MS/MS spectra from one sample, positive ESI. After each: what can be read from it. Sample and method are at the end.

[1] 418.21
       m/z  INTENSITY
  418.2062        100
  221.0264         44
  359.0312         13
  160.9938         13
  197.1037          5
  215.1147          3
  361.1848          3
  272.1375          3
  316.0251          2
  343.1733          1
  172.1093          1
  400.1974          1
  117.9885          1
No confident formula. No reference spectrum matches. Retention time: 810 s.

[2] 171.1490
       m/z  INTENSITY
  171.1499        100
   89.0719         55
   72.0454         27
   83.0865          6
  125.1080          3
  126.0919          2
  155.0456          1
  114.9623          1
Small ions: 125.1080 C7H13N2+, 89.0719 C3H9N2O+, 83.0865 C6H11+. No confident formula. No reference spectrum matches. Retention time: 811 s.

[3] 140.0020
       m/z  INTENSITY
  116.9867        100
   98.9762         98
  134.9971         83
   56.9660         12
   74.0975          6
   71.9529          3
Reads as inorganic or metal-containing ion. Confidence 0.80. Retention time: 790 s.

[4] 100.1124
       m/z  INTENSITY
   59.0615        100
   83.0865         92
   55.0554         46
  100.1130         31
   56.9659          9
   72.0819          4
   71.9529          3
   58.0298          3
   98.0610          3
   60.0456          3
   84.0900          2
Small ions: 83.0865 C6H11+. No confident formula. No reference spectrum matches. Retention time: 803 s.

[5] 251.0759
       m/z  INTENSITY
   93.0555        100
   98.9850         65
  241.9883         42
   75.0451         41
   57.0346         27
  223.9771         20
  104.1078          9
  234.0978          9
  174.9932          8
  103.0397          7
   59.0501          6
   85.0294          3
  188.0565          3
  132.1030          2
Small ions: 103.0397 C4H7O3+, 93.0555 C3H9O3+. No confident formula. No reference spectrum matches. Retention time: 807 s.

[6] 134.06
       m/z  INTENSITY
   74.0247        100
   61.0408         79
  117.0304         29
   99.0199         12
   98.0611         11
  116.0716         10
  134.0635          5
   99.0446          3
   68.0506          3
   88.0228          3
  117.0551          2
Small ions: 98.0611 C5H8NO+. No confident formula. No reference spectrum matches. Retention time: 797 s.

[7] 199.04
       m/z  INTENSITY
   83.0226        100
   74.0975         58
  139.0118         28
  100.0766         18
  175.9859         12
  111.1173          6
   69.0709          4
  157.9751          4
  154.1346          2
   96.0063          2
No confident formula. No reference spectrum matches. Retention time: 795 s.

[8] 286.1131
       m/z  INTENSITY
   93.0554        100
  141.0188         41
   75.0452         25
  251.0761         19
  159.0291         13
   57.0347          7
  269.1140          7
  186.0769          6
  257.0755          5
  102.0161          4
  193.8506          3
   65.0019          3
Small ions: 93.0554 C3H9O3+. No confident formula. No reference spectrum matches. Retention time: 805 s.

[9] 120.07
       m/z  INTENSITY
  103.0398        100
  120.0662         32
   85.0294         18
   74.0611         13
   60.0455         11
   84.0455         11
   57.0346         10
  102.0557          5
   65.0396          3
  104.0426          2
No confident formula. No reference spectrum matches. Retention time: 809 s.

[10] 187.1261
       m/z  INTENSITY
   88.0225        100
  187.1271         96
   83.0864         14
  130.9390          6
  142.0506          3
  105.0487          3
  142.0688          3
Small ions: 83.0864 C6H11+. No confident formula. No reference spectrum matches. Retention time: 805 s.

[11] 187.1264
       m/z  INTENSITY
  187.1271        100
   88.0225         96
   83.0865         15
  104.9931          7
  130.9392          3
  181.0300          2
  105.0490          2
Small ions: 83.0865 C6H11+. No confident formula. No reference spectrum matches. Retention time: 784 s.

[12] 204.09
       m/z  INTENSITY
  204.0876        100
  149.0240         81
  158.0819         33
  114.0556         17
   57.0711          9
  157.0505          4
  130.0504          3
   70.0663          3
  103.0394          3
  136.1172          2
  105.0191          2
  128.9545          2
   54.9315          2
No confident formula. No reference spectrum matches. Retention time: 793 s.

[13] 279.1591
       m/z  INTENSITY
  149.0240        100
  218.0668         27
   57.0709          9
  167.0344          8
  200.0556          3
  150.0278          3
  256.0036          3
No confident formula. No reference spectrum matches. Retention time: 788 s.

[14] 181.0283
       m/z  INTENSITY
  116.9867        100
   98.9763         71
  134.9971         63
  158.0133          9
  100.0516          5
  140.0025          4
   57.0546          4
Probably not a sample metabolite as such: calcium adduct ion, CaC6H9N2O2+. Confidence 0.89. Retention time: 809 s.

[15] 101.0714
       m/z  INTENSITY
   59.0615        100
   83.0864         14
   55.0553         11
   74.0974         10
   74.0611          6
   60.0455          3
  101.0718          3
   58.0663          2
No confident formula. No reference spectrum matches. Retention time: 783 s.

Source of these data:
Organism or sample type: Rhodospirillales_bacterium
Mass spectrometer: Q Exactive
Preparation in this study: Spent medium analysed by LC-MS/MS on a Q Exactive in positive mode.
This injection: method: Q Exactive, positive mode, LC-MS/MS; treatment: bacterial isolate incubation in plant exudates; strain: URHD0017; material: spent medium
Data set: Avena isolates exudates uptake
Accession: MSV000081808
